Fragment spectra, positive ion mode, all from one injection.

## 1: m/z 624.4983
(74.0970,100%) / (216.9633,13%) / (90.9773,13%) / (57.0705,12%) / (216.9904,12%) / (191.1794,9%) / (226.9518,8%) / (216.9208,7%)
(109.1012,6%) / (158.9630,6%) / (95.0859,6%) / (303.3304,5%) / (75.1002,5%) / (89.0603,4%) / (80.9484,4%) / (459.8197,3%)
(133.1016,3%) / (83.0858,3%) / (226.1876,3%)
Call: Fragments with one fitting formula: 109.1012 C8H13+, 95.0859 C7H11+. No formula scored well. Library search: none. Elutes at 11.2 min.

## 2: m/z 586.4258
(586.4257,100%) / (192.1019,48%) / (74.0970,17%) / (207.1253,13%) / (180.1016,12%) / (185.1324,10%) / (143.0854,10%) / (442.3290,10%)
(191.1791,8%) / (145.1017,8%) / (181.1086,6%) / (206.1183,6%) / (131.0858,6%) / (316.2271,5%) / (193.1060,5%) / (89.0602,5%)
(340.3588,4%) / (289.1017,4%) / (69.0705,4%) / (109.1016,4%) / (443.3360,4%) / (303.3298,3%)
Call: Fragments with one fitting formula: 145.1017 C11H13+, 143.0854 C11H11+, 131.0858 C10H11+, 109.1016 C8H13+, 89.0602 C4H9O2+. No formula scored well. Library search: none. Elutes at 11.2 min.

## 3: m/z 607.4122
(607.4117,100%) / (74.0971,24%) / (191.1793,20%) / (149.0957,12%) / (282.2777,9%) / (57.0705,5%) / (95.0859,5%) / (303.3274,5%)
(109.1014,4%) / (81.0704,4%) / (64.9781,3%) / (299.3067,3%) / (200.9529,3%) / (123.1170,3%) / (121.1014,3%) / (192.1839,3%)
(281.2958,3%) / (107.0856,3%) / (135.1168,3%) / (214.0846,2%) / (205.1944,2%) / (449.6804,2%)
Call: Fragments with one fitting formula: 135.1168 C10H15+, 123.1170 C9H15+, 121.1014 C9H13+, 109.1014 C8H13+, 107.0856 C8H11+, 95.0859 C7H11+, 81.0704 C6H9+. No formula scored well. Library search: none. Elutes at 11.2 min.

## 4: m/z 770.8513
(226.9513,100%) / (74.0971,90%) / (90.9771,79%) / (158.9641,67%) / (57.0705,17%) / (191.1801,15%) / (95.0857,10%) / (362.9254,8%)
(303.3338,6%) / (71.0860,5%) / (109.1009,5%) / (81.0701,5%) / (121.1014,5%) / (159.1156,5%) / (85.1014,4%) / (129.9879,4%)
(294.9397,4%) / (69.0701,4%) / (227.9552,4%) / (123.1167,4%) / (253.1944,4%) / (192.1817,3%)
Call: Fragments with one fitting formula: 109.1009 C8H13+, 95.0857 C7H11+, 71.0860 C5H11+. No formula scored well. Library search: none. Elutes at 11.2 min.

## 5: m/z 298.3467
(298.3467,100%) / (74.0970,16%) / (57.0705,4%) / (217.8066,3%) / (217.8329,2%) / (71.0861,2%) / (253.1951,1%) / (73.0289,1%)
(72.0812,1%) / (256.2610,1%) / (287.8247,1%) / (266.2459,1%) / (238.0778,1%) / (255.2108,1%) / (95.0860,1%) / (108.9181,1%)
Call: Composition C20H44N+; not identified further. Likely class: Organonitrogen compounds. This scan alone may not settle the call. (p = 0.94). Elutes at 11.3 min.
Peaks: m/z 57.0705 C4H9+; m/z 71.0861 C5H11+; m/z 72.0812 C4H10N+; m/z 74.0970 C4H12N+; m/z 298.3467 C20H44N+ precursor

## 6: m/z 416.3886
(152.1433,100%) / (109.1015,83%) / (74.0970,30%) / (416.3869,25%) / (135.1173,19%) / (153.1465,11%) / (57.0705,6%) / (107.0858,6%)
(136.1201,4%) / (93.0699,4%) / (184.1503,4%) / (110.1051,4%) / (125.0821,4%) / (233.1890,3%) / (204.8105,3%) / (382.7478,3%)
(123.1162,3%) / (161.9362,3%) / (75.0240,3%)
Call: Best ion formula, uncertain: C28H50NO+. (p = 0.83). Elutes at 11.4 min.
Peaks: m/z 57.0705 C4H9+; m/z 74.0970 C4H12N+; m/z 93.0699 C7H9+; m/z 107.0858 C8H11+; m/z 109.1015 C8H13+; m/z 135.1173 C10H15+; m/z 152.1433 C10H18N+; m/z 416.3869 C28H50NO+ precursor

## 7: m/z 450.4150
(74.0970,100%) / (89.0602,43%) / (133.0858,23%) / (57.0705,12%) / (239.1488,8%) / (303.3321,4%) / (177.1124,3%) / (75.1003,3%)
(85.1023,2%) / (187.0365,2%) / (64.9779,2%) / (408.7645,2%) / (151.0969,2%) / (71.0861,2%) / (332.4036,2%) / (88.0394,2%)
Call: Best ion formula, uncertain: C25H56NO5+. (p = 0.66). Elutes at 11.5 min.
Peaks: m/z 57.0705 C4H9+

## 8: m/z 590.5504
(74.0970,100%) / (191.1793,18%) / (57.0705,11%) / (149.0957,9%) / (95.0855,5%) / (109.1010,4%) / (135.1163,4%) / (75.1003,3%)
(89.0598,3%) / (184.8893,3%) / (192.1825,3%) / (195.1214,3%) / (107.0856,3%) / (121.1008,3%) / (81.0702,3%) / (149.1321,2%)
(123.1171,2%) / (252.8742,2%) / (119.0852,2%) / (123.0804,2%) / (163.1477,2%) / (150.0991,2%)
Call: Ranked ion formulas (unconfirmed): C38H72NO3+ 0.77. The first would be C38H71NO3 as [M+H]+. Assuming C38H72NO3+: peaks explained: 191.1793 C14H23+, 149.0957 C10H13O+, 95.0855 C7H11+, 74.0970 C4H12N+, 57.0705 C4H9+. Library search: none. Elutes at 11.5 min.

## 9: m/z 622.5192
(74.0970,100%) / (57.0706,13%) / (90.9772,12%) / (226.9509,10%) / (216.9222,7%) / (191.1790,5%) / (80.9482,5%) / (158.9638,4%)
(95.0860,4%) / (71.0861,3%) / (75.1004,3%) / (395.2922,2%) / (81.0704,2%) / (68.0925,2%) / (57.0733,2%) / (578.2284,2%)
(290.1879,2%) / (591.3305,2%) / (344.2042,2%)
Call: Fragments with one fitting formula: 74.0970 C4H12N+. Ranked ion formulas (unconfirmed): C41H68NO3+ 0.12. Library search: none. Elutes at 11.7 min.

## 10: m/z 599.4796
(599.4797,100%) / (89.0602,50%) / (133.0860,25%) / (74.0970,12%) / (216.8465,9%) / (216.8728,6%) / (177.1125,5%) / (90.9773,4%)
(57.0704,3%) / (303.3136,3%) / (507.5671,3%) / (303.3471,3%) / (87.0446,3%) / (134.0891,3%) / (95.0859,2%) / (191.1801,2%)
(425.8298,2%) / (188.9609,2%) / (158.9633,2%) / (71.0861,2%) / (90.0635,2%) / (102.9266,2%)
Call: Fragments with one fitting formula: 133.0860 C6H13O3+, 89.0602 C4H9O2+, 57.0704 C4H9+. No formula scored well. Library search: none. Elutes at 11.7 min.

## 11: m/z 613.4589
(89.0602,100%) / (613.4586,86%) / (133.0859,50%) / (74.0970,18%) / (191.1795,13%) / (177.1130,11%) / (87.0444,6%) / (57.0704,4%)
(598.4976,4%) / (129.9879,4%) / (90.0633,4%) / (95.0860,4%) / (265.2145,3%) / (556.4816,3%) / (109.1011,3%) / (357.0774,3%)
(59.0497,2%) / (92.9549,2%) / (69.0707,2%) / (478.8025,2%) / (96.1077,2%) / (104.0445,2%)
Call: Likely formula C40H62O3 ([M+Na]+, ion C40H62NaO3+). Another ion of the same compound would help confirm this. (p = 0.71). Elutes at 11.9 min.
Peaks: m/z 57.0704 C4H9+; m/z 87.0444 C4H7O2+; m/z 191.1795 C14H23+; m/z 613.4586 C40H62NaO3+ precursor

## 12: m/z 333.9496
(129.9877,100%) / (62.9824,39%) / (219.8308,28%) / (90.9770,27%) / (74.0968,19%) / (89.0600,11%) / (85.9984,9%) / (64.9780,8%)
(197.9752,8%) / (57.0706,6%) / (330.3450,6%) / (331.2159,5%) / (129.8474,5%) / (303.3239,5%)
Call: Likely inorganic or metal-containing ion. (p = 0.80). Elutes at 11.9 min.

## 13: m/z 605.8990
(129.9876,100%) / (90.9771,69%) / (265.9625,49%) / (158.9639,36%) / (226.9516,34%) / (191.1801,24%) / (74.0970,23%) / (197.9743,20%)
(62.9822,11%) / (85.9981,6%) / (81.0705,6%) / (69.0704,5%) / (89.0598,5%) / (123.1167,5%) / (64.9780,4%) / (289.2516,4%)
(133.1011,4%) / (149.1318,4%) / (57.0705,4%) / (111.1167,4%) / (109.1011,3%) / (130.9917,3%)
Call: Likely inorganic or metal-containing ion. (p = 0.80). Elutes at 12.0 min.

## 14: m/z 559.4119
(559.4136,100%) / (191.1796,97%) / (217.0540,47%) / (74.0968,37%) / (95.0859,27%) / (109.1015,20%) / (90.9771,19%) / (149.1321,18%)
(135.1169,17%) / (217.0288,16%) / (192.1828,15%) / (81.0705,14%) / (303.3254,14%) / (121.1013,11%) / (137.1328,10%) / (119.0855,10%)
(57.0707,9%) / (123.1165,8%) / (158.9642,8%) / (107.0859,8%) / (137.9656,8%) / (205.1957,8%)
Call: Fragments with one fitting formula: 137.1328 C10H17+, 135.1169 C10H15+, 121.1013 C9H13+, 119.0855 C9H11+, 109.1015 C8H13+, 107.0859 C8H11+, 95.0859 C7H11+, 74.0968 C4H12N+. No formula scored well. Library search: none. Elutes at 12.0 min.

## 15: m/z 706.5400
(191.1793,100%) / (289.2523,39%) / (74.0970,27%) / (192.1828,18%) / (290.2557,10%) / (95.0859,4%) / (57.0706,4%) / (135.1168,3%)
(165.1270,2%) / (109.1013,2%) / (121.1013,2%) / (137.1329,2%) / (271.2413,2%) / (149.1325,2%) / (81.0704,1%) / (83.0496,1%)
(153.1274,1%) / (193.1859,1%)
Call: Ranked ion formulas (unconfirmed): C45H72NO5+ 0.47. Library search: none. Elutes at 12.0 min.

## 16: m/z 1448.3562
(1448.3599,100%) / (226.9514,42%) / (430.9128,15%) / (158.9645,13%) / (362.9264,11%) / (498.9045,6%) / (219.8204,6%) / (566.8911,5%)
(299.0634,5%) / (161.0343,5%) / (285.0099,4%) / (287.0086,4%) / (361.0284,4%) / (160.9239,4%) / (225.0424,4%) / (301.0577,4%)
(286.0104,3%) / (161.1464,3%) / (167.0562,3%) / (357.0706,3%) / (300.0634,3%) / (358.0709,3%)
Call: Fragments with one fitting formula: 167.0562 C6H7N4O2+, 161.0343 C8H5N2O2+. No formula scored well. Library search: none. Elutes at 12.0 min.

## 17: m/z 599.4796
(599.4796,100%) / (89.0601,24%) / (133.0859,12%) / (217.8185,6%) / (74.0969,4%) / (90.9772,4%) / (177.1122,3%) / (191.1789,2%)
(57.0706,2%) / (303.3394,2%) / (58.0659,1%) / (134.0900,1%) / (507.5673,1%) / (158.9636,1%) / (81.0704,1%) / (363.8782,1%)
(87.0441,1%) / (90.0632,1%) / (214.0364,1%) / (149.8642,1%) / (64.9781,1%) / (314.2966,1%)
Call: Fragments with one fitting formula: 133.0859 C6H13O3+, 89.0601 C4H9O2+, 74.0969 C4H12N+. No formula scored well. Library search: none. Elutes at 12.3 min.

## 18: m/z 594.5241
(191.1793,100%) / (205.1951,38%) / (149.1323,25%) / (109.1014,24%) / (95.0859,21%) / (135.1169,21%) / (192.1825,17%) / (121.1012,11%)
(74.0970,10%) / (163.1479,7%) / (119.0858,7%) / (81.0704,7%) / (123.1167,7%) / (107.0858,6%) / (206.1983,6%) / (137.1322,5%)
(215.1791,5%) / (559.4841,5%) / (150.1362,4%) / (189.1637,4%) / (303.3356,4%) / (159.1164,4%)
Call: Best ion formula, uncertain: C40H68NO2+. (p = 0.65). Elutes at 12.3 min.
Peaks: m/z 81.0704 C6H9+; m/z 95.0859 C7H11+; m/z 107.0858 C8H11+; m/z 109.1014 C8H13+; m/z 119.0858 C9H11+; m/z 121.1012 C9H13+; m/z 123.1167 C9H15+; m/z 135.1169 C10H15+; m/z 137.1322 C10H17+; m/z 149.1323 C11H17+; m/z 163.1479 C12H19+; m/z 189.1637 C14H21+; m/z 191.1793 C14H23+; m/z 205.1951 C15H25+; m/z 215.1791 C16H23+

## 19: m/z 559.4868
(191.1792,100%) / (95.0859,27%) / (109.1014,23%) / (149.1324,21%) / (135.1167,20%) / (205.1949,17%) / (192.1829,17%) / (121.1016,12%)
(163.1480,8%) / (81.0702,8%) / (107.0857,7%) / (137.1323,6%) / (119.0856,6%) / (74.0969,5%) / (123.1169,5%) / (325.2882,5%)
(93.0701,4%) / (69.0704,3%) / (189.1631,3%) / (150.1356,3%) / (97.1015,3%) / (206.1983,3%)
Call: Ranked ion formulas (unconfirmed): C40H63O+ 0.82. The first would be C40H62O as [M+H]+. Assuming C40H63O+: assigned ions: 205.1949 C15H25+, 191.1792 C14H23+, 163.1480 C12H19+, 149.1324 C11H17+, 137.1323 C10H17+, 135.1167 C10H15+, 123.1169 C9H15+, 121.1016 C9H13+, 119.0856 C9H11+, 109.1014 C8H13+, 107.0857 C8H11+, 95.0859 C7H11+, 81.0702 C6H9+. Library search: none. Elutes at 12.4 min.

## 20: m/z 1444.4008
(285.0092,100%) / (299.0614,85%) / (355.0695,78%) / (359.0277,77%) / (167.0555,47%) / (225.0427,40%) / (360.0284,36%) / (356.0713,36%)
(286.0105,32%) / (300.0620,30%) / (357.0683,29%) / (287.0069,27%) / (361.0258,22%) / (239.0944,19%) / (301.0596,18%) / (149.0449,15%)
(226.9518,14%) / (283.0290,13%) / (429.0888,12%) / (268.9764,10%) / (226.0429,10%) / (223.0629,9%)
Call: Likely siloxane background ion. (p = 0.95). Elutes at 12.6 min.

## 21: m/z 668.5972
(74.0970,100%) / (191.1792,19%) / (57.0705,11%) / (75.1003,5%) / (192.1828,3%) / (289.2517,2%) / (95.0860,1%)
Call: Ranked ion formulas (unconfirmed): C44H78NO3+ 0.81. Assuming C44H78NO3+: fragment formulas: 191.1792 C14H23+, 74.0970 C4H12N+, 57.0705 C4H9+. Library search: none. Elutes at 12.6 min.

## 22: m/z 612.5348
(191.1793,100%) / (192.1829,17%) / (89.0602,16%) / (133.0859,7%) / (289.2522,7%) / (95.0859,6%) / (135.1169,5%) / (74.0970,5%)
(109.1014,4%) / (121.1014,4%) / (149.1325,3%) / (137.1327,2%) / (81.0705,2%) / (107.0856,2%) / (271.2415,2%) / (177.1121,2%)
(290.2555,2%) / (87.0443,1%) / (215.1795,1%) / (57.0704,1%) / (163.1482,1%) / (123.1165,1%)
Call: Ranked ion formulas (unconfirmed): C40H70NO3+ 0.75. Assuming C40H70NO3+: assigned ions: 289.2522 C20H33O+, 191.1793 C14H23+, 135.1169 C10H15+, 109.1014 C8H13+, 95.0859 C7H11+, 74.0970 C4H12N+. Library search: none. Elutes at 12.6 min.

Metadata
Source given for the study: environmental samples
MS platform: Q Exactive HF
Preparation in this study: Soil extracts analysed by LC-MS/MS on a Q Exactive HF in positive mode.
Method: positive mode LC-MS/MS, Q Exactive HF
Setting: forest
Material: forest soil
Title: Tuebingen Forest Soil Meta-Metabolome
MassIVE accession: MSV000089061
